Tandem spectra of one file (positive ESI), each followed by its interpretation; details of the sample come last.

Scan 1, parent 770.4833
98.0602 / 4% C5H8NO+ | 120.0809 / 15% C8H10N+ | 126.0551 / 4% C6H8NO2+ | 169.1340 / 3%
171.1494 / 3% | 199.1444 / 9% C10H19N2O2+ | 217.1337 / 15% C13H17N2O+ | 245.1291 / 12% C14H17N2O2+
263.1390 / 3% | 279.1696 / 9% C15H23N2O3+ | 342.1837 / 4% | 360.1923 / 8%
376.2243 / 12% | 473.2761 / 100% C25H37N4O5+
C40H64N7O8+; most likely C40H63N7O8 as [M+H]+. No structure assigned. Confidence 0.75. It comes off at 202 s.
Structure candidates for C40H63N7O8 [M+H]+, most likely first: CC(C)CC(NC(=O)C(Cc1ccccc1)NC(=O)C1CCCN1C(=O)C1CCCN1C(=O)C(NC(=O)C(NC(=O)C(N)C(C)C)C(C)C)C(C)C)C(=O)O (in silico) (14%); other (86%)

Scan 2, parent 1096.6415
120.0809 / 15% C8H10N+ | 169.1337 / 36% C9H17N2O+ | 197.1286 / 42% C10H17N2O2+ | 212.1031 / 8% C9H14N3O3+
217.1340 / 16% C13H17N2O+ | 245.1287 / 14% C14H17N2O2+ | 279.1703 / 11% C15H23N2O3+ | 296.1969 / 22% C15H26N3O3+
360.1916 / 7% C19H26N3O4+ | 376.2237 / 15% | 473.2762 / 100% | 525.3047 / 6%
606.3606 / 10% | 624.3695 / 9%
Tentative composition C54H86N11O13+. Confidence 0.57. It comes off at 204 s.

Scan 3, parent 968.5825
120.0809 / 18% C8H10N+ | 169.1337 / 19% C9H17N2O+ | 171.1128 / 9% C8H15N2O2+ | 197.1285 / 25% C10H17N2O2+
199.1077 / 14% C9H15N2O3+ | 217.1338 / 21% C13H17N2O+ | 245.1286 / 17% C14H17N2O2+ | 279.1701 / 12% C15H23N2O3+
296.1966 / 13% C15H26N3O3+ | 298.1758 / 32% C14H24N3O4+ | 376.2231 / 14% | 397.2449 / 23%
473.2762 / 100% | 496.3135 / 14%
[M+H]+ of C49H77N9O11; a weak lead is CC(C)CC(NC(=O)C(Cc1ccccc1)NC(=O)C1CCCN1C(=O)C1CCCN1C(=O)C(NC(=O)C(NC(=O)C(NC(=O)C1CCCN1C(=O)C(N)C(C)O)C(C)C)C(C)C)C(C)C)C(=O)O or something close to it. Confidence 0.51. It comes off at 206 s.
Structure candidates for C49H77N9O11 [M+H]+, most likely first: CC(C)CC(NC(=O)C(Cc1ccccc1)NC(=O)C1CCCN1C(=O)C1CCCN1C(=O)C(NC(=O)C(NC(=O)C(NC(=O)C1CCCN1C(=O)C(N)C(C)O)C(C)C)C(C)C)C(C)C)C(=O)O (29%); other (71%)

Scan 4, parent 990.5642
140.0897 / 4% | 168.7922 / 4% | 187.8495 / 4% | 377.8426 / 5%
382.1737 / 5% | 446.2734 / 27% | 481.2398 / 5% | 589.3285 / 9%
686.3869 / 28% | 775.4691 / 4% | 776.4274 / 5% | 833.4514 / 23% C41H62N8NaO9+ (loss of C8H15NO2)
946.5336 / 30% | 990.5646 / 100% precursor
Tentative composition C49H77N9NaO11+. Confidence 0.87. It comes off at 206 s.

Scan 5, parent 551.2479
89.0599 / 3% | 138.0527 / 5% C5H9NNaO2+ | 205.1315 / 3% C10H18N2NaO+ | 251.1365 / 20% C11H20N2NaO3+
295.1058 / 5% C15H16N2NaO3+ | 305.0897 / 18% C16H14N2NaO3+ | 323.0999 / 19% | 341.1112 / 10% C16H18N2NaO5+
364.2000 / 3% C20H27N3NaO2+ (loss of C7H9NO5) | 420.1530 / 23% C21H23N3NaO5+ (loss of C6H13NO2) | 438.1637 / 42% C21H25N3NaO6+ (loss of C6H11NO) | 505.2424 / 8% C26H34N4NaO5+ (loss of CH2O2)
533.2374 / 40% C27H34N4NaO6+ (loss of H2O) | 551.2476 / 100% precursor
C27H36N4NaO7+; most likely C27H36N4O7 as [M+Na]+. No structure assigned. Confidence 0.86. It comes off at 208 s.

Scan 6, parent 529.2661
130.0650 / 11% C9H8N+ | 227.1181 / 63% C14H15N2O+ | 229.1549 / 12% C11H21N2O3+ | 255.1129 / 100% C15H15N2O2+
283.1076 / 38% C16H15N2O3+ | 380.1609 / 6% C21H22N3O4+ (loss of C6H15NO3)
C27H37N4O7+; most likely C27H36N4O7 as [M+H]+. No structure assigned. This ion alone may not settle the call. Confidence 0.80. It comes off at 208 s.

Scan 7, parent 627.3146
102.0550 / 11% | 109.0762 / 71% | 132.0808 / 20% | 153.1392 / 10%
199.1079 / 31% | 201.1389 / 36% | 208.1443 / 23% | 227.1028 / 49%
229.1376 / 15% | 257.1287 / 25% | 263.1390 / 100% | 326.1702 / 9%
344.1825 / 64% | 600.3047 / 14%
Neutral losses: HCN to 600.3047. Small ions: 153.1392 C9H17N2+, 132.0808 C9H10N+, 109.0762 C6H9N2+, 102.0550 C4H8NO2+. Formula: undetermined. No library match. It comes off at 209 s.

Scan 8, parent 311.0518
112.0219 / 5% C5H6NS+ (loss of C8H9NO3S) | 114.0372 / 6% C5H8NS+ (loss of C8H7NO3S) | 154.0324 / 3% | 158.0272 / 24% C6H8NO2S+ (loss of C7H7NOS)
173.0713 / 5% C10H9N2O+ (loss of C3H6O2S2) | 190.0322 / 100% C10H8NOS+ (loss of C3H7NO2S) | 311.0516 / 64% precursor
Likely O=C(O)C1CSC(C2CSC(c3ccccc3O)=N2)N1 (C13H14N2O3S2, [M+H]+). Confidence 0.76. It comes off at 210 s.
Structure candidates for C13H14N2O3S2 [M+H]+, most likely first: O=C(O)C1CSC(C2CSC(c3ccccc3O)=N2)N1 (76%); other (24%)

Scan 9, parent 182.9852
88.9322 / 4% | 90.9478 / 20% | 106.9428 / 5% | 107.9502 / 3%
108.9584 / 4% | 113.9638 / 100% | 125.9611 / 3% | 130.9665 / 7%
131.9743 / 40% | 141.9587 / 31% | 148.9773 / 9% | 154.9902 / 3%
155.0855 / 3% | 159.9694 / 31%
Likely iron adduct ion: FeC5H7N2O2+. Confidence 0.91. It comes off at 213 s.

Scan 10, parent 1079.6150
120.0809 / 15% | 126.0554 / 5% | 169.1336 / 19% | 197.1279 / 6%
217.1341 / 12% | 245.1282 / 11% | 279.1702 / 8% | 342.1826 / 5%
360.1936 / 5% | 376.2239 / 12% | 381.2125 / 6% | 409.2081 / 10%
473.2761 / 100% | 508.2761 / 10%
Small ions: 169.1336 C9H17N2O+, 126.0554 C6H8NO2+, 120.0809 C8H10N+. Formula: undetermined. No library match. It comes off at 217 s.

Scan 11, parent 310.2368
137.0597 / 7% C8H9O2+ (loss of C10H23NO) | 165.0911 / 12% C10H13O2+ (loss of C8H19NO) | 221.1539 / 12% C14H21O2+ (loss of C4H11NO) | 249.1850 / 100% C16H25O2+ (loss of C2H7NO)
Tentative composition C18H32NO3+. Confidence 0.67. It comes off at 218 s.

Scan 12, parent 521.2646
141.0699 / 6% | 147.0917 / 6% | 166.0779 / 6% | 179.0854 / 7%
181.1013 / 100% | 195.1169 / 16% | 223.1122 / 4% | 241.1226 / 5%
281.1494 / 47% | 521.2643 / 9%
Ranked ion formulas (unconfirmed): C30H37N2O6+ (score 0.57, explains 100%). Under C30H37N2O6+: assigned ions: 281.1494 C14H21N2O4+, 241.1226 C16H17O2+, 195.1169 C15H15+, 181.1013 C14H13+, 179.0854 C14H11+, 147.0917 C9H11N2+, 141.0699 C11H9+. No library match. It comes off at 218 s.

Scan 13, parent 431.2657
86.0966 / 29% C5H12N+ | 130.0652 / 29% C9H8N+ | 144.0808 / 11% C10H10N+ | 159.0918 / 67% C10H11N2+
170.0602 / 78% C11H8NO+ | 187.0870 / 29% C11H11N2O+ | 200.1436 / 27% C14H18N+ | 227.1545 / 18% C15H19N2+
245.1864 / 12% C12H25N2O3+ (loss of C11H10N2O) | 255.1491 / 48% C16H19N2O+ (loss of C7H16N2O3) | 272.1758 / 100% C16H22N3O+ (loss of C7H13NO3) | 283.1435 / 9% C17H19N2O2+ (loss of C6H16N2O2)
300.1706 / 27% C17H22N3O2+ (loss of C6H13NO2) | 414.2387 / 20% C23H32N3O4+ (loss of NH3)
[M+H]+ of C23H34N4O4; a weak lead is CCC(C)C(NC(=O)C(N)Cc1c[nH]c2ccccc12)C(=O)NC(CC(C)C)C(=O)O or something close to it. Confidence 0.53. It comes off at 219 s.
Structure candidates for C23H34N4O4 [M+H]+, most likely first: CCC(C)C(NC(=O)C(N)Cc1c[nH]c2ccccc12)C(=O)NC(CC(C)C)C(=O)O (13%); CCC(C)C(NC(=O)C(CC(C)C)NC(=O)C(N)Cc1c[nH]c2ccccc12)C(=O)O (11%); CCC(C)C(NC(=O)C(NC(=O)C(N)Cc1c[nH]c2ccccc12)C(C)CC)C(=O)O (9%); CC(C)CC(NC(=O)C(CC(C)C)NC(=O)C(N)Cc1c[nH]c2ccccc12)C(=O)O (9%); other (58%)

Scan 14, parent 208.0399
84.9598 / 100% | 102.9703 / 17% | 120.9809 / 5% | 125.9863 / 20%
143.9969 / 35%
Likely calcium adduct ion: CaC7H10N3O2+. Confidence 0.80. It comes off at 221 s.

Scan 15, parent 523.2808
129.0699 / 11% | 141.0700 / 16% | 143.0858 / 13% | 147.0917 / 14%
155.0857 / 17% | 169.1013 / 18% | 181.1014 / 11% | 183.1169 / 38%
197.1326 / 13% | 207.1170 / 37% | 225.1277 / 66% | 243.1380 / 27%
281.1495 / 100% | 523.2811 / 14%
Small ions: 169.1013 C13H13+, 155.0857 C12H11+, 147.0917 C9H11N2+, 143.0858 C11H11+, 141.0700 C11H9+, 129.0699 C10H9+. Ranked ion formulas (unconfirmed): C30H39N2O6+ (score 0.49, explains 100%). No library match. It comes off at 222 s.

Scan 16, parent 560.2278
84.0446 / 14% C4H6NO+ | 196.1157 / 11% C11H18NS+ | 211.1689 / 18% C13H23O2+ | 239.1398 / 12% C12H19N2O3+
266.1572 / 76% C15H24NOS+ | 292.1360 / 11% C16H22NO2S+ | 294.1517 / 11% C16H24NO2S+ | 310.1454 / 14%
311.1313 / 13% C16H23O4S+ | 349.1587 / 15% C18H25N2O3S+ | 367.1688 / 10% C18H27N2O4S+ (loss of C6H11NO6) | 369.1847 / 100% C18H29N2O4S+ (loss of C6H9NO6)
395.1637 / 28% C19H27N2O5S+ (loss of C5H11NO5) | 413.1741 / 62% C19H29N2O6S+ (loss of C5H9NO4)
Tentative composition C24H38N3O10S+. Confidence 0.77. It comes off at 223 s.

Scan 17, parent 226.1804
81.0702 / 21% C6H9+ (loss of C7H15NO2) | 83.0857 / 17% C6H11+ (loss of C7H13NO2) | 84.9598 / 66% | 95.0855 / 14% C7H11+ (loss of C6H13NO2)
97.1013 / 13% C7H13+ (loss of C6H11NO2) | 107.0857 / 12% C8H11+ (loss of C5H13NO2) | 121.1012 / 11% C9H13+ (loss of C4H11NO2) | 138.0914 / 18% C8H12NO+ (loss of C5H12O)
143.9969 / 46% | 162.0076 / 100% | 163.1484 / 25% C12H19+ (loss of CH5NO2) | 180.1748 / 66% C12H22N+ (loss of CH2O2)
208.1696 / 29% C13H22NO+ (loss of H2O) | 226.1804 / 95% precursor
Tentative composition C13H24NO2+. Confidence 0.80. It comes off at 223 s.

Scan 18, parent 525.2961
97.0648 / 4% | 131.0859 / 5% C10H11+ | 143.0856 / 100% C11H11+ | 145.1011 / 8% C11H13+
147.0915 / 11% C9H11N2+ | 209.1327 / 25% C16H17+ | 227.1434 / 29% C16H19O+ | 245.1537 / 29% C16H21O2+
281.1494 / 99% C14H21N2O4+ | 525.2967 / 20% precursor
Tentative composition C30H41N2O6+. Confidence 0.65. It comes off at 224 s.

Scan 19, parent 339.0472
90.0371 / 9% C3H8NS+ | 176.0169 / 9% C9H6NOS+ (loss of C5H9NO3S) | 219.9890 / 59% C10H6NOS2+ (loss of C4H9NO3) | 222.0223 / 100% C10H8NO3S+ (loss of C4H7NOS)
277.0453 / 9% | 321.0366 / 41% C14H13N2O3S2+ (loss of H2O) | 339.0467 / 4% precursor
Tentative composition C14H15N2O4S2+. Confidence 0.61. It comes off at 225 s.

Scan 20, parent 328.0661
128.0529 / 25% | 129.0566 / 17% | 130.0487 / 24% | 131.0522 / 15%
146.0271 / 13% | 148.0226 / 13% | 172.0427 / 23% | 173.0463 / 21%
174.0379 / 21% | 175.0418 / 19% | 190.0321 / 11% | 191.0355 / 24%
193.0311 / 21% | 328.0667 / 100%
Formula: undetermined. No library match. It comes off at 226 s.

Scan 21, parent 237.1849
85.1013 / 15% C6H13+ (loss of C9H12O2) | 111.0442 / 25% C6H7O2+ (loss of C9H18) | 153.0911 / 91% C9H13O2+ (loss of C6H12) | 160.0690 / 8%
195.1383 / 8% C12H19O2+ (loss of C3H6) | 237.1851 / 100% precursor
[M+H]+ of C15H24O2; probably CCCCCCc1c(O)cc(CCC)cc1O or a near isomer. Confidence 0.75. It comes off at 229 s.
Structure candidates for C15H24O2 [M+H]+, most likely first: CCCCCCc1c(O)cc(CCC)cc1O (45%); other (55%)

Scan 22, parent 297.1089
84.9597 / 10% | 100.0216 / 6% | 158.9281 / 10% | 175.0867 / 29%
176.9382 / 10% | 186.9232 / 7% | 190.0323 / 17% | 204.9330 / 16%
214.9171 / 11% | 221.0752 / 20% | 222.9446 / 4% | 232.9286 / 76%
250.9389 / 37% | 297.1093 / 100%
Tentative composition C16H18NaO4+. This ion alone may not settle the call. Some main peaks are unassigned, so the spectrum may be mixed. It comes off at 230 s.

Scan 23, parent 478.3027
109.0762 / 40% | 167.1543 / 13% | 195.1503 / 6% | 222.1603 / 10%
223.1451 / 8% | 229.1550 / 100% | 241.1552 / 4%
Small ions: 167.1543 C10H19N2+, 109.0762 C6H9N2+. Ranked ion formulas (unconfirmed): C24H40N5O5+ (score 0.22, explains 86%). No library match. It comes off at 231 s.

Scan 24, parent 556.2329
153.0372 / 6% C8H9OS+ | 236.0741 / 12% C12H14NO2S+ | 281.1075 / 6% C20H13N2+ | 306.1520 / 14% C17H24NO2S+
324.1630 / 21% C17H26NO3S+ | 381.1848 / 10% C19H29N2O4S+ (loss of C6H9NO5) | 409.1797 / 100% C20H29N2O5S+ (loss of C5H9NO4) | 481.2010 / 7% C23H33N2O7S+ (loss of C2H5NO2)
Tentative composition C25H38N3O9S+. Confidence 0.53. It comes off at 232 s.

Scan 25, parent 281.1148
82.9453 / 14% | 94.0233 / 5% | 98.0364 / 5% | 100.0218 / 41%
102.0177 / 37% | 163.1038 / 5% | 180.0494 / 6% | 190.0333 / 7%
216.9519 / 7% | 234.9597 / 6% | 263.1048 / 100% C16H16NaO2+ (loss of H2O) | 263.1304 / 9%
281.1157 / 100% precursor
Tentative composition C16H18NaO3+. This ion alone may not settle the call. Confidence 0.89. It comes off at 233 s.

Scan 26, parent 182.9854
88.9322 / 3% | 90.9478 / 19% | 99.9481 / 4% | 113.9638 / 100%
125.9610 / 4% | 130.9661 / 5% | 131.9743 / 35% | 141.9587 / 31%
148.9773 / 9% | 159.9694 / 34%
Likely inorganic or metal-containing ion. Confidence 0.80. It comes off at 233 s.

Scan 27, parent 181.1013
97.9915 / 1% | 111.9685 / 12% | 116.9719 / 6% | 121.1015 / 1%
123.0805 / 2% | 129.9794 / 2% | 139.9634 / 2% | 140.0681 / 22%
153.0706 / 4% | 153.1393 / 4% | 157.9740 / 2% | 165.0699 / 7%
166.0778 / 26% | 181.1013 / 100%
Tentative composition C14H13+. It comes off at 234 s.

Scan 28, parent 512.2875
109.0762 / 48% C6H9N2+ | 132.0809 / 14% C9H10N+ | 183.1494 / 7% C10H19N2O+ | 201.1387 / 25% C13H17N2+
229.1339 / 7% C14H17N2O+ | 229.1550 / 100% C11H21N2O3+ | 229.1783 / 4% | 241.1552 / 8% C12H21N2O3+
256.1453 / 12% C15H18N3O+ | 257.1288 / 18% C15H17N2O2+ | 485.2785 / 7%
C27H38N5O5+; most likely C27H37N5O5 as [M+H]+. No structure assigned. Confidence 0.77. It comes off at 235 s.

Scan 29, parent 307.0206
86.9901 / 5% C3H3OS+ | 141.9782 / 4% C5H4NS2+ (loss of C8H7NO3) | 203.0276 / 26% C10H7N2OS+ (loss of C3H4O2S) | 219.9890 / 64% C10H6NOS2+ (loss of C3H5NO2)
229.0433 / 5% C12H9N2OS+ (loss of CH2O2S) | 261.0151 / 42% C12H9N2OS2+ (loss of CH2O2) | 263.0308 / 2% | 307.0204 / 100% precursor
Tentatively O=C(O)C1CSC(c2csc(-c3ccccc3O)n2)=N1 (C13H10N2O3S2, [M+H]+). Likely class: Carboxylic acids and derivatives. Confidence 0.55. It comes off at 237 s.
Structure candidates for C13H10N2O3S2 [M+H]+, most likely first: O=C(O)C1CSC(c2csc(-c3ccccc3O)n2)=N1 (55%); C=COc1ccc2nc(C3=NC(C(=O)O)CS3)sc2c1 (6%); O=C(O)C1CSC(C=Cc2nc3ccc(O)cc3s2)=N1 (3%); other (36%)

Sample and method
The study covers: Pseudomonas, Bacillus
Mass spectrometer: Q Exactive
Time: 96 h
Medium: LB agar
Title: Pseud Bac timecourse 2
MassIVE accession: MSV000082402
